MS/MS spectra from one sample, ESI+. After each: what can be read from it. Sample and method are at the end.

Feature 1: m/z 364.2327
vs over 70%: 197.1170 [C11H17O3+]. s 30 to 70%: 113.0596 [C6H9O2+]. m 10 to 30%: 151.1116 [C10H15O+]; 179.1065 [C11H15O2+]; 241.1432. w up to 10%: 123.1167 [C9H15+]; 169.1222 [C10H17O2+]; 219.1226 [C10H19O5+]; 347.2062 [C17H31O7+].
Best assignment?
Ion formula probably C17H34NO7+. Retention 179 s.

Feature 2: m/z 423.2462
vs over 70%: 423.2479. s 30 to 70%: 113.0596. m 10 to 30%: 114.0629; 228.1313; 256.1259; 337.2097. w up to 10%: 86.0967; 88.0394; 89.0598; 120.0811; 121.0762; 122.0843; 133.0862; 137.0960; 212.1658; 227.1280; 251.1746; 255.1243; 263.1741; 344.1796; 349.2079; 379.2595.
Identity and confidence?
Fragments with one fitting formula: 121.0762 C7H9N2+, 113.0596 C6H9O2+, 88.0394 C3H6NO2+. Formula: undetermined. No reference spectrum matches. Retention 182 s.

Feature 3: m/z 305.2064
vs over 70%: 168.1382 [C10H18NO+]. s 30 to 70%: 243.1701 [C12H23N2O3+]. m 10 to 30%: 88.0393 [C3H6NO2+]; 98.0963 [C6H12N+]; 112.0756 [C6H10NO+]; 113.0596 [C6H9O2+]; 185.1647 [C10H21N2O+]; 211.1440 [C11H19N2O2+]; 229.1547 [C11H21N2O3+]; 273.1805 [C13H25N2O4+]. w up to 10%: 126.0913 [C7H12NO+]; 126.1276 [C8H16N+]; 151.1117; 219.0571; 229.1892; 255.1699 [C13H23N2O3+]; 259.0879; 288.1520.
What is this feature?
C14H29N2O5+; most likely C14H28N2O5 as [M+H]+. No structure assigned. Likely class: Carboxylic acids and derivatives. Retention 183 s.

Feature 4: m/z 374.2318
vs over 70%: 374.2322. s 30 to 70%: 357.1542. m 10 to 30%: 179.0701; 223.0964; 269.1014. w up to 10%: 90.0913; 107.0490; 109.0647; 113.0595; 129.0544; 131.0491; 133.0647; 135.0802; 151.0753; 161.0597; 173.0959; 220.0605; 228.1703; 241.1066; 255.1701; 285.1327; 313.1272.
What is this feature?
Ion formula probably C22H32NO4+. Retention 185 s.

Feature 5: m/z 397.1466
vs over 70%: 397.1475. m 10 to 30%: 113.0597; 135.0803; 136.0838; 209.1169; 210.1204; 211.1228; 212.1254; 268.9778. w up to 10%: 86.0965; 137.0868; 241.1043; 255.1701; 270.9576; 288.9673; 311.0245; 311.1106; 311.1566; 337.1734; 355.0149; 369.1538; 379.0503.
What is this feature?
Fragments with one fitting formula: 135.0803 C9H11O+, 113.0597 C6H9O2+, 86.0965 C5H12N+. Formula: undetermined. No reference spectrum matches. Retention 188 s.

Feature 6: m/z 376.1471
vs over 70%: 165.0709 [C10H10FO+]. s 30 to 70%: 113.0596 [C6H9O2+]; 376.1468 [C21H24ClFNO2+ (precursor)]. m 10 to 30%: 123.0239 [C7H4FO+]; 225.1120; 253.1067; 358.1367 [C21H22ClFNO+]; 359.1694. w up to 10%: 85.0648 [C5H9O+]; 86.0682; 87.0440; 133.0858; 135.0804; 167.0697; 179.1064 [C11H15O2+]; 181.0858; 341.1599.
Which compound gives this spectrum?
[M+H]+ of C21H23ClFNO2; best candidate, uncertain: Haloperidol, O=C(CCCN1CCC(O)(c2ccc(Cl)cc2)CC1)c1ccc(F)cc1. Likely class: Organooxygen compounds. Retention 192 s.
Structure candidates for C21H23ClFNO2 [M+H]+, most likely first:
Haloperidol, O=C(CCCN1CCC(O)(c2ccc(Cl)cc2)CC1)c1ccc(F)cc1: 0.58
O=C(CCCN1CCC(O)(c2ccc(Cl)cc2)CC1)c1ccccc1F: 0.25
O=C(CCCN1CCC(O)(c2ccccc2Cl)CC1)c1ccc(F)cc1: 0.03
other: 0.14

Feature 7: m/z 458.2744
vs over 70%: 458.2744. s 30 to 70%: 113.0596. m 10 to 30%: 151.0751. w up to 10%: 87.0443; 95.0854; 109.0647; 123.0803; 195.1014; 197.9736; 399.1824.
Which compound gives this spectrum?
Tentative formulas, best first: C23H40NO8+ (92% of fragment height); C24H44NO3S2+ (92% of fragment height). If C23H40NO8+: peaks explained: 195.1014 C11H15O3+, 151.0751 C9H11O2+, 123.0803 C8H11O+, 113.0596 C6H9O2+, 109.0647 C7H9O+, 95.0854 C7H11+, 87.0443 C4H7O2+. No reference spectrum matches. Retention 202 s.

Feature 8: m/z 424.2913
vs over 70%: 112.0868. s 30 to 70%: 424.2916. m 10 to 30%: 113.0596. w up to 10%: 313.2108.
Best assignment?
Fragments with one fitting formula: 113.0596 C6H9O2+, 112.0868 C5H10N3+. Tentative formulas, best first: C21H38N5O4+ (100% of fragment height). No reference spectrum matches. Retention 202 s.

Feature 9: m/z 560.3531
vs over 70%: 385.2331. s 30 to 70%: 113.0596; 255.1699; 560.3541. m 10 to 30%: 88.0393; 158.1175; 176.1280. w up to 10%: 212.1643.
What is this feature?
Fragments with one fitting formula: 158.1175 C8H16NO2+, 113.0596 C6H9O2+, 88.0393 C3H6NO2+. Tentative formulas, best first: C27H50N3O9+ (100% of fragment height). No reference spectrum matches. Retention 208 s.

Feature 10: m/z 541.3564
vs over 70%: 541.3540 [C25H50N4NaO7+ (precursor)]. m 10 to 30%: 339.1888. w up to 10%: 88.0391 [C3H6NO2+]; 113.0595 [C6H9O2+]; 156.1010; 225.0723; 229.1071; 250.1412 [C12H21NNaO3+]; 255.1698 [C13H23N2O3+]; 269.1831; 277.1507; 295.1622; 313.1716; 317.2053; 321.1771; 386.2364; 453.3379; 479.3202.
Identity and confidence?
C25H50N4NaO7+; most likely C25H50N4O7 as [M+Na]+. No structure assigned. Likely class: Carboxylic acids and derivatives. Another ion of the same compound would help confirm this. Retention 210 s.

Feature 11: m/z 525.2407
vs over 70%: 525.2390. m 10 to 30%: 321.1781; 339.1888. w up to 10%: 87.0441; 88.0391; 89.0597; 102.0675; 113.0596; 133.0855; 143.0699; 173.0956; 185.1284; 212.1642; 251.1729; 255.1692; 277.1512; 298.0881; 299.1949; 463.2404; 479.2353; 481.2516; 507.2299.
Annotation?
Precursor loses H2O to 507.2299, CO2 to 481.2516. Fragments with one fitting formula: 113.0596 C6H9O2+, 89.0597 C4H9O2+, 87.0441 C4H7O2+. Tentative formulas, best first: C23H38N2NaO10+ (100% of fragment height). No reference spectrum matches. Retention 212 s.

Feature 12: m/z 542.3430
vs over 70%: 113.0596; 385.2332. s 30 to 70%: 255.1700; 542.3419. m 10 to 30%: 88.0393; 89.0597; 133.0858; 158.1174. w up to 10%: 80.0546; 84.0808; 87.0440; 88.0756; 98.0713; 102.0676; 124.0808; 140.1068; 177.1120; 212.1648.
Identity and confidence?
Fragments with one fitting formula: 158.1174 C8H16NO2+, 133.0858 C6H13O3+, 113.0596 C6H9O2+, 89.0597 C4H9O2+, 88.0393 C3H6NO2+, 87.0440 C4H7O2+. Tentative formulas, best first: C27H48N3O8+ (94% of fragment height). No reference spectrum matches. Retention 214 s.

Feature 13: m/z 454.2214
vs over 70%: 113.0596 [C6H9O2+]; 167.0854 [C13H11+]; 454.2220 [C26H32NO6+ (precursor)]. s 30 to 70%: 156.1018 [C8H14NO2+]; 195.0802 [C14H11O+]. m 10 to 30%: 131.0939; 142.0861 [C7H12NO2+]; 144.1018 [C7H14NO2+]; 214.1436 [C11H20NO3+]. w up to 10%: 128.1069 [C7H14NO+]; 157.1095; 165.0696; 174.1124 [C8H16NO3+]; 243.1462; 244.1539; 258.1331 [C12H20NO5+]; 368.1852 [C22H26NO4+].
What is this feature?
Ion formula probably C26H32NO6+. Retention 218 s.

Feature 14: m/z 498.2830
vs over 70%: 498.2852 [C29H40NO6+ (precursor)]. s 30 to 70%: 143.0702 [C7H11O3+]. m 10 to 30%: 173.0959 [C12H13O+]. w up to 10%: 84.0810 [C5H10N+]; 87.0441 [C4H7O2+]; 113.0596 [C6H9O2+]; 131.0491 [C9H7O+]; 133.0648 [C9H9O+]; 135.0802 [C9H11O+]; 145.0649 [C10H9O+]; 147.0804 [C10H11O+]; 149.0597 [C9H9O2+]; 152.1067 [C9H14NO+]; 180.1015 [C10H14NO2+]; 185.1173 [C10H17O3+]; 191.1060 [C12H15O2+]; 255.1703; 277.1413; 302.1530; 339.1888; 340.1922 [C21H26NO3+]; 454.2578 [C27H36NO5+].
Best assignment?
Ion formula probably C29H40NO6+. Retention 232 s.
Structure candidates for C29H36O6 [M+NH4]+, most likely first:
C=C(C)C(=O)OCC(O)COc1ccc(C(C)(C)c2ccc(OCC3CCCC4OC34)cc2)cc1: 0.15
other: 0.85

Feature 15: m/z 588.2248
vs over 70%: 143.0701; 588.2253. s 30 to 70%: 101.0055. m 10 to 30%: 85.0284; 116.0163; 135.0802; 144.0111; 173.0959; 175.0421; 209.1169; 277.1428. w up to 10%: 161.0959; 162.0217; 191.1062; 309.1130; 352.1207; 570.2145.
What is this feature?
Fragments with one fitting formula: 85.0284 C4H5O2+. Tentative formulas, best first: C30H38NO9S+ (100% of fragment height). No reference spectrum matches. Retention 234 s.

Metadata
Organism or sample type: Homo sapiens
MS platform: Q Exactive
Method: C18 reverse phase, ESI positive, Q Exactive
Clinical group: no disease reported
Material: tooth powder
Extract: methanol-water (1:1)
Data set: phase2 1000 teeth
Keywords: Teeth, Stains
